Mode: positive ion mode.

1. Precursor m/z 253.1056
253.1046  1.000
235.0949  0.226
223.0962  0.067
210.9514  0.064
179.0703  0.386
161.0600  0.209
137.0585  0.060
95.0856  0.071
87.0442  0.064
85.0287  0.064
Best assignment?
Mass differences fit H2O to 235.0949, CH2O to 223.0962. Fragments with one fitting formula: 95.0856 C7H11+, 87.0442 C4H7O2+, 85.0287 C4H5O2+. Eluted at 122 s.

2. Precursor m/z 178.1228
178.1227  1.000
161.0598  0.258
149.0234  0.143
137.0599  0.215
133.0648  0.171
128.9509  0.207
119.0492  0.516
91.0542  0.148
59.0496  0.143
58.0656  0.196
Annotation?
C11H16NO+; most likely C11H15NO as [M+H]+. No structure assigned. Confidence 0.74. Eluted at 118 s.
Peak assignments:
- m/z 58.0656 C3H8N+ (loss of C8H8O)
- m/z 59.0496 C3H7O+ (loss of C8H9N)
- m/z 91.0542 C7H7+ (loss of C4H9NO)
- m/z 119.0492 C8H7O+ (loss of C3H9N)
- m/z 133.0648 C9H9O+ (loss of C2H7N)
- m/z 178.1227 C11H16NO+ precursor

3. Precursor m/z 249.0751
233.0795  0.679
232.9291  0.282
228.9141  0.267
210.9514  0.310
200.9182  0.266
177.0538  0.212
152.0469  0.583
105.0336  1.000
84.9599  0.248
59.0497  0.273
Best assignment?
Ion formula probably C13H13O5+. Eluted at 105 s.

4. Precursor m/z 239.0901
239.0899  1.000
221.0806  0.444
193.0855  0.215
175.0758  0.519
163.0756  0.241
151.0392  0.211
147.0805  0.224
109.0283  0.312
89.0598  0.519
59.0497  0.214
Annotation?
Ion formula probably C10H16NaO5+. This ion alone may not settle the call. Confidence 0.82. Eluted at 122 s.
Peak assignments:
- m/z 59.0497 C3H7O+ (loss of C7H9NaO4)
- m/z 89.0598 C4H9O2+ (loss of C6H7NaO3)
- m/z 109.0283 C6H5O2+ (loss of C4H11NaO3)
- m/z 147.0805 C10H11O+ (loss of H5NaO4)
- m/z 151.0392 C8H7O3+ (loss of C2H9NaO2)
- m/z 163.0756 C10H11O2+ (loss of H5NaO3)
- m/z 239.0899 C10H16NaO5+ precursor

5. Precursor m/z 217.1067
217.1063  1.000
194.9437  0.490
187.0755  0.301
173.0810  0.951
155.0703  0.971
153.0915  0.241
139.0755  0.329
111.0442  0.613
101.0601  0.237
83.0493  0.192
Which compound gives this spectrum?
Ion formula probably C10H17O5+. Confidence 0.66. Eluted at 112 s.
Peak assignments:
- m/z 83.0493 C5H7O+ (loss of C5H10O4)
- m/z 101.0601 C5H9O2+ (loss of C5H8O3)
- m/z 111.0442 C6H7O2+ (loss of C4H10O3)
- m/z 139.0755 C8H11O2+ (loss of C2H6O3)
- m/z 153.0915 C9H13O2+ (loss of CH2O2 + H2O)
- m/z 155.0703 C8H11O3+ (loss of C2H6O2)
- m/z 173.0810 C8H13O4+ (loss of C2H4O)
- m/z 217.1063 C10H17O5+ precursor

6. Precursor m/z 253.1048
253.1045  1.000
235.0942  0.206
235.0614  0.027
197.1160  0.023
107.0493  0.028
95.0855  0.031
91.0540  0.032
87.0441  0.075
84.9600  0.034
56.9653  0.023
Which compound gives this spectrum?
Ion formula probably C11H18NaO5+. Possibly formed in the source. Confidence 0.81. Eluted at 109 s.
Peak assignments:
- m/z 87.0441 C4H7O2+ (loss of C7H11NaO3)
- m/z 91.0540 C7H7+ (loss of C4H11NaO5)
- m/z 95.0855 C7H11+ (loss of C4H7NaO5)
- m/z 107.0493 C7H7O+ (loss of C4H11NaO4)
- m/z 197.1160 C9H18NaO3+ (loss of C2O2)
- m/z 235.0942 C11H16NaO4+ (loss of H2O)
- m/z 253.1045 C11H18NaO5+ precursor

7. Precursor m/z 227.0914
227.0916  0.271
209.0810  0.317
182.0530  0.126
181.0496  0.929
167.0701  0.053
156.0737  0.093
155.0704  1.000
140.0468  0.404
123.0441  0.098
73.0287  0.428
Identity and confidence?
[M+H]+ of C11H14O5, probably COc1cc(C(=O)CCO)cc(OC)c1O. Likely class: Organooxygen compounds. Confidence 0.72. Eluted at 117 s.
Structure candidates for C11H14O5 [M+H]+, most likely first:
- COc1cc(C(=O)CCO)cc(OC)c1O 0.72
- something else 0.28
Peak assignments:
- m/z 73.0287 C3H5O2+ (loss of C8H10O3)
- m/z 123.0441 C7H7O2+ (loss of C4H8O3)
- m/z 140.0468 C7H8O3+•
- m/z 155.0704 C8H11O3+ (*c1cc(OC)c(O)c(OC)c1)
- m/z 167.0701 C9H11O3+ (loss of C2H4O2)
- m/z 181.0496 C9H9O4+ (loss of C2H6O)
- m/z 209.0810 C11H13O4+ (loss of H2O)
- m/z 227.0916 C11H15O5+ precursor

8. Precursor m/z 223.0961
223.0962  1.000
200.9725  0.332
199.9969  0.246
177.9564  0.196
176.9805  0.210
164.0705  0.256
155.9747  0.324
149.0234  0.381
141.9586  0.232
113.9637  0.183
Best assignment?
Ion formula C12H15O4+; adduct and structure open. Some main peaks are unassigned, so the spectrum may be mixed. Eluted at 113 s.

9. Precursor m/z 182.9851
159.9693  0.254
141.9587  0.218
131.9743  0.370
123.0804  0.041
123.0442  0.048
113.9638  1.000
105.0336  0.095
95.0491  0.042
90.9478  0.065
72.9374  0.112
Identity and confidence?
Likely inorganic or metal-containing ion. Confidence 0.80. Eluted at 96 s.

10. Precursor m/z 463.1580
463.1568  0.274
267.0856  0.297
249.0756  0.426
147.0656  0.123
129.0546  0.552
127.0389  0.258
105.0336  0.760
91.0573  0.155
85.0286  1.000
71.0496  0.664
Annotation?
Fragments with one fitting formula: 85.0286 C4H5O2+, 71.0496 C4H7O+. Candidate ion formulas, none certain: C23H27O10+, score 0.35. Eluted at 103 s.

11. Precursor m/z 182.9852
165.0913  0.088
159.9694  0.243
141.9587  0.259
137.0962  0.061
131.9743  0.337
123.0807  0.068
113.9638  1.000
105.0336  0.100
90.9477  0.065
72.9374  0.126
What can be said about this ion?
Likely inorganic or metal-containing ion. Confidence 0.80. Eluted at 121 s.

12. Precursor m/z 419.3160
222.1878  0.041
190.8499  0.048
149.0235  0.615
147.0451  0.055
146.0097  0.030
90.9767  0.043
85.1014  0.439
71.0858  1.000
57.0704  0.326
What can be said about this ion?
C26H43O4+; most likely C26H42O4 as [M+H]+. No structure assigned. Likely class: Benzene and substituted derivatives. Confidence 0.97. Eluted at 97 s.
Structure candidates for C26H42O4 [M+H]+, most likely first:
- Diisononyl phthalate, CC(C)CCCCCCOC(=O)c1ccccc1C(=O)OCCCCCCC(C)C 0.30
- Bis(3,5,5-trimethylhexyl) phthalate, CC(CCOC(=O)c1ccccc1C(=O)OCCC(C)CC(C)(C)C)CC(C)(C)C 0.05
- bis(2,4-dimethylheptyl) benzene-1,2-dicarboxylate, CCCC(C)CC(C)COC(=O)c1ccccc1C(=O)OCC(C)CC(C)CCC 0.03
- something else 0.62
Peak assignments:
- m/z 57.0704 C4H9+
- m/z 71.0858 C5H11+
- m/z 85.1014 C6H13+
- m/z 147.0451 C9H7O2+
- m/z 149.0235 C8H5O3+

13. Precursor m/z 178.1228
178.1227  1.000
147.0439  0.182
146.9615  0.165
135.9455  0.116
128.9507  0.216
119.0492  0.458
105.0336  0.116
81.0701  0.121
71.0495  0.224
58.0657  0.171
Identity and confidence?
[M]+ of C11H16NO, probably trimethyl(phenacyl)azanium, C[N+](C)(C)CC(=O)c1ccccc1. Confidence 0.73. Eluted at 95 s.
Structure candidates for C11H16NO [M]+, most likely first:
- trimethyl(phenacyl)azanium, C[N+](C)(C)CC(=O)c1ccccc1 0.73
- something else 0.27
Peak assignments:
- m/z 58.0657 C3H8N+ dimethyliminium
- m/z 71.0495 C4H7O+ (loss of C7H9N)
- m/z 81.0701 C6H9+ (loss of C5H7NO)
- m/z 105.0336 C7H5O+ benzoyl
- m/z 119.0492 C8H7O+ (*CC(=O)c1ccccc1)
- m/z 178.1227 C11H16NO+ precursor

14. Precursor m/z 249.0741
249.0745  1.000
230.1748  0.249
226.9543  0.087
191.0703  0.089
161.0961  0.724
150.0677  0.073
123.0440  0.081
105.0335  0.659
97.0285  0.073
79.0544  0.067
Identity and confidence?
Ion formula probably C13H13O5+. This ion alone may not settle the call. Confidence 0.50. Eluted at 116 s.
Peak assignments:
- m/z 79.0544 C6H7+ (loss of C7H6O5)
- m/z 97.0285 C5H5O2+ (loss of C8H8O3)
- m/z 105.0335 C7H5O+ (loss of C6H8O4)
- m/z 123.0440 C7H7O2+ (loss of C6H6O3)
- m/z 150.0677 C9H10O2+•
- m/z 161.0961 C11H13O+ (loss of C2O4)
- m/z 191.0703 C11H11O3+ (loss of C2H2O2)
- m/z 249.0745 C13H13O5+ precursor

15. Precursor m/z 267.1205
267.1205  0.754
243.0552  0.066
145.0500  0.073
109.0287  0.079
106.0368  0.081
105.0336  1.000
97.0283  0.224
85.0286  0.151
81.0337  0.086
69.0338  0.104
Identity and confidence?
Ion formula probably C12H20NaO5+. The call may need more than this one scan. Confidence 0.50. Eluted at 109 s.
Peak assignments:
- m/z 69.0338 C4H5O+ (loss of C8H15NaO4)
- m/z 81.0337 C5H5O+ (loss of C7H15NaO4)
- m/z 85.0286 C4H5O2+ (loss of C8H15NaO3)
- m/z 97.0283 C5H5O2+ (loss of C7H15NaO3)
- m/z 105.0336 C7H5O+ (loss of C5H15NaO4)
- m/z 109.0287 C6H5O2+ (loss of C6H15NaO3)
- m/z 145.0500 C6H9O4+ (loss of C6H11NaO)
- m/z 267.1205 C12H20NaO5+ precursor

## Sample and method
Instrument: Q Exactive
Material: bedding
Run type: medium control
Title: ONR RatStudy
Accession: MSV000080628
